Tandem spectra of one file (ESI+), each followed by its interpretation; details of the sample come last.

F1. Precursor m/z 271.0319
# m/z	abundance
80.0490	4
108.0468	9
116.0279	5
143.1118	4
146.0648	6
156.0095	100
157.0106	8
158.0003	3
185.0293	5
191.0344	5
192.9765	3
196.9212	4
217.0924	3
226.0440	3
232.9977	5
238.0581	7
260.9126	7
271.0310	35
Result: [M+H]+ of C9H10N4O2S2; best candidate, uncertain: sulfamethizole, Cc1nnc(NS(=O)(=O)c2ccc(N)cc2)s1. This scan alone may not settle the call. Elutes at 122 s.
Peaks: 116.0279 C3H6N3S+ | 156.0095 C4H4N4OS+• | 271.0310 C9H11N4O2S2+ precursor
Chance of each structure for C9H10N4O2S2 [M+H]+: 0.54 sulfamethizole, Cc1nnc(NS(=O)(=O)c2ccc(N)cc2)s1 | 0.46 something else

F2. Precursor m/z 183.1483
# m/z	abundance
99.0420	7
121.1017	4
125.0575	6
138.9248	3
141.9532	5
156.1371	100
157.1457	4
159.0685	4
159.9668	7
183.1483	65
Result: Ion C10H19N2O+, likely [M+H]+ of C10H18N2O; structure open. This scan alone may not settle the call. Elutes at 179 s.
Peaks: 156.1371 C9H18NO+ (loss of HCN) | 183.1483 C10H19N2O+ precursor

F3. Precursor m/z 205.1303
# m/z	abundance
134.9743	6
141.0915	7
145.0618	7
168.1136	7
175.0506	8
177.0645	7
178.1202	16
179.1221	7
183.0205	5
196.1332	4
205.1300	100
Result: Ion formula probably C10H18N2NaO+. This scan alone may not settle the call. Elutes at 180 s.

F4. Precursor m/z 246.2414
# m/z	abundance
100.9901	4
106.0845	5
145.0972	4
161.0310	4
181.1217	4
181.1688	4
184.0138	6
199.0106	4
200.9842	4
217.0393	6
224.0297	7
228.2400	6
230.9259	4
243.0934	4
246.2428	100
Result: Ion formula probably C14H32NO2+. This scan alone may not settle the call. Elutes at 236 s.

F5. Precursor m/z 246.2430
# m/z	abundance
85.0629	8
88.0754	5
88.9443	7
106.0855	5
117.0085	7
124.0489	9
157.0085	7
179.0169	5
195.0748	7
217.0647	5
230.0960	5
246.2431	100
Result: Ion formula probably C14H32NO2+. Elutes at 237 s.

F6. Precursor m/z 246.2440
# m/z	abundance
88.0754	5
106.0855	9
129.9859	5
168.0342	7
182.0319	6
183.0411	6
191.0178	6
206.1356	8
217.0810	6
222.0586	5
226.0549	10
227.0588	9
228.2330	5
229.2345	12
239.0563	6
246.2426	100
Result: Composition C14H32NO2+; not identified further. This scan alone may not settle the call. Elutes at 238 s.

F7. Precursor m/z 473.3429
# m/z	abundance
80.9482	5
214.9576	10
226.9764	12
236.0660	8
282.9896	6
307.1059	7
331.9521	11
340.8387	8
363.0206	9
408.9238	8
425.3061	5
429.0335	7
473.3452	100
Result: Ion formula probably C24H50NaO7+. This scan alone may not settle the call. Elutes at 380 s.

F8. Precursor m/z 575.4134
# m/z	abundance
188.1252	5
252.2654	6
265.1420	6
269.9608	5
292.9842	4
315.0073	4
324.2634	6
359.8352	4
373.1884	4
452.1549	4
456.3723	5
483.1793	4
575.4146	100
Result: Ion formula probably C29H60NaO9+. This scan alone may not settle the call. Elutes at 399 s.

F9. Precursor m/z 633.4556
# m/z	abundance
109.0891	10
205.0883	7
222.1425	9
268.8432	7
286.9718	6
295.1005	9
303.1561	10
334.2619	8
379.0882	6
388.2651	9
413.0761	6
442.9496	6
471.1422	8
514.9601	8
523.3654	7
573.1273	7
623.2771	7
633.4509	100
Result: Composition C32H66NaO10+; not identified further. Another ion of the same compound would help confirm this. Elutes at 417 s.

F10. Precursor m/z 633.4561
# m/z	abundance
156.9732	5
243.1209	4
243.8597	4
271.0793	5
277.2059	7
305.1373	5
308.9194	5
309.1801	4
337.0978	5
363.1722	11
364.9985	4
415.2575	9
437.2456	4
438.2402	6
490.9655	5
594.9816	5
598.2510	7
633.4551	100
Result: Ion formula probably C32H66NaO10+. Another ion of the same compound would help confirm this. Elutes at 419 s.

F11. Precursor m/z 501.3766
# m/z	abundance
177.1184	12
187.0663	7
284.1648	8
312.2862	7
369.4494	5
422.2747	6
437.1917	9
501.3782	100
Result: Composition C26H54NaO7+; not identified further. Another ion of the same compound would help confirm this. Elutes at 421 s.

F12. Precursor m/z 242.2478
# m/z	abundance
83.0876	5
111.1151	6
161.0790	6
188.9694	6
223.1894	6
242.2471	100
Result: Ion formula probably C15H32NO+. This scan alone may not settle the call. Elutes at 439 s.

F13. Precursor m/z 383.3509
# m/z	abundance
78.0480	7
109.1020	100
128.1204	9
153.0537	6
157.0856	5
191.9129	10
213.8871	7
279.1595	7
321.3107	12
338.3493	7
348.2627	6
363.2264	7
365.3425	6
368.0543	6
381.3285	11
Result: Composition C24H47O3+; not identified further. This scan alone may not settle the call. Elutes at 460 s.

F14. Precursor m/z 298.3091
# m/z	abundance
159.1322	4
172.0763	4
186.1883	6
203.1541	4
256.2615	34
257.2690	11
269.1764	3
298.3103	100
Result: Composition C19H40NO+; not identified further. This scan alone may not settle the call. Elutes at 468 s.

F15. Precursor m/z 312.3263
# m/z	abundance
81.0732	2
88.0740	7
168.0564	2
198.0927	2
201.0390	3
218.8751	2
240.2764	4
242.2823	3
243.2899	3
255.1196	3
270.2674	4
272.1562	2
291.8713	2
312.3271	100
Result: Composition C20H42NO+; not identified further. This scan alone may not settle the call. Elutes at 476 s.

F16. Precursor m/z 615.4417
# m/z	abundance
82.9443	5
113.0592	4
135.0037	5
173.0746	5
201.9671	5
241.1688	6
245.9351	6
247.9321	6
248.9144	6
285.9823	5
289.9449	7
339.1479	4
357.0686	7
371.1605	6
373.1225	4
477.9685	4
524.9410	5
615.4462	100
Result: Ion formula probably C32H64NaO9+. Another ion of the same compound would help confirm this. Elutes at 476 s.

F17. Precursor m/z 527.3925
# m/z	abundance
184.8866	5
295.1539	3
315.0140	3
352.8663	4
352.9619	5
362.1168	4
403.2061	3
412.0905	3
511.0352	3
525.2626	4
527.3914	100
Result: Ion formula probably C28H56NaO7+. Another ion of the same compound would help confirm this. Elutes at 481 s.

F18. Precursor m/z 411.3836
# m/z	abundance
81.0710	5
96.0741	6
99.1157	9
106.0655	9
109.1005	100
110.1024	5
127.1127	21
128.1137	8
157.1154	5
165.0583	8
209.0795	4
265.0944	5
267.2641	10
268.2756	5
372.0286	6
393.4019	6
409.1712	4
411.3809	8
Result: Ion C26H51O3+, likely [M+H]+ of C26H50O3; structure open. This scan alone may not settle the call. Elutes at 491 s.
Peaks: 99.1157 C7H15+ | 109.1005 C8H13+ | 411.3809 C26H51O3+ precursor
Chance of each structure for C26H50O3 [M+H]+: 0.13 4-(oxolan-2-yl)butan-2-yl octadecanoate, CCCCCCCCCCCCCCCCCC(=O)OC(C)CCC1CCCO1 | 0.04 6-(oxiran-2-yl)hexyl octadecanoate, CCCCCCCCCCCCCCCCCC(=O)OCCCCCCC1CO1 | 0.83 something else

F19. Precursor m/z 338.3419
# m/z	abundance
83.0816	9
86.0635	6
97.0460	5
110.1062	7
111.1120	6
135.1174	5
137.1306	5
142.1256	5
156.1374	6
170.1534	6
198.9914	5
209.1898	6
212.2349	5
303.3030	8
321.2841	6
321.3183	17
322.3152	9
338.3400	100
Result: Composition C22H44NO+; not identified further. Elutes at 492 s.

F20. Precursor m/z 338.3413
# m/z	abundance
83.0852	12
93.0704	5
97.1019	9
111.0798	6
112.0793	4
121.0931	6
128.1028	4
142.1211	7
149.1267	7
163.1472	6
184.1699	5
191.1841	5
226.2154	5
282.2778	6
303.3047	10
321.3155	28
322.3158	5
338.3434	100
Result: Neutral losses: NH3 to 321.3155, H2O + NH3 to 303.3047, C4H8 to 282.2778. Candidate ion formulas, none certain: C22H44NO+, score 0.90. If right, neutral C22H43NO, [M+H]+. If C22H44NO+: fragments: 321.3155 C22H41O+, 303.3047 C22H39+, 282.2778 C18H36NO+, 226.2154 C14H28NO+, 184.1699 C11H22NO+, 163.1472 C12H19+, 111.0798 C7H11O+, 97.1019 C7H13+, 93.0704 C7H9+, 83.0852 C6H11+. Elutes at 493 s.

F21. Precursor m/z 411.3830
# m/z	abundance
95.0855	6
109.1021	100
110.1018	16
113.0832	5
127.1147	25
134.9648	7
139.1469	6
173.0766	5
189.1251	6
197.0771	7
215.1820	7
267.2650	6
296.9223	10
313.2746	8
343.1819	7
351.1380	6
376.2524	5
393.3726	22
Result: Composition C26H51O3+; not identified further. This scan alone may not settle the call. Elutes at 493 s.

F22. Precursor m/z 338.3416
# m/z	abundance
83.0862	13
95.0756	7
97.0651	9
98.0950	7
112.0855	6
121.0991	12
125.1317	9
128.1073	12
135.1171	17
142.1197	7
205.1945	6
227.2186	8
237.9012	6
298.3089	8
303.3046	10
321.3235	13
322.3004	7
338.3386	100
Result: Neutral losses: H2O + NH3 to 303.3046. Fragments with one fitting formula: 135.1171 C10H15+, 128.1073 C7H14NO+, 125.1317 C9H17+, 97.0651 C6H9O+. Elutes at 495 s.

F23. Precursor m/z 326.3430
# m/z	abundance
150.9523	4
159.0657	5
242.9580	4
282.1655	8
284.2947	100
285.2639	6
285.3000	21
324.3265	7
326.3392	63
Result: Neutral losses: C3H6 to 284.2947. Candidate ion formulas, none certain: C21H44NO+, score 0.33. Elutes at 498 s.

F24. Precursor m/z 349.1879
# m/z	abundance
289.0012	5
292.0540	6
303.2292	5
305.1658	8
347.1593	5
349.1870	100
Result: Ion formula probably C20H26N2NaO2+. Elutes at 518 s.

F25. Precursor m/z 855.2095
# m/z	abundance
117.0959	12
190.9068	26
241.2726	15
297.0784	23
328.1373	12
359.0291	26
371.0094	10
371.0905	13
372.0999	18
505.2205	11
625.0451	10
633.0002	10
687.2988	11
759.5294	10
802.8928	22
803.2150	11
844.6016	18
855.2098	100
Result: Ion formula probably C42H40NaO18+. Elutes at 555 s.

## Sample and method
Sample metadata: a blank or control run
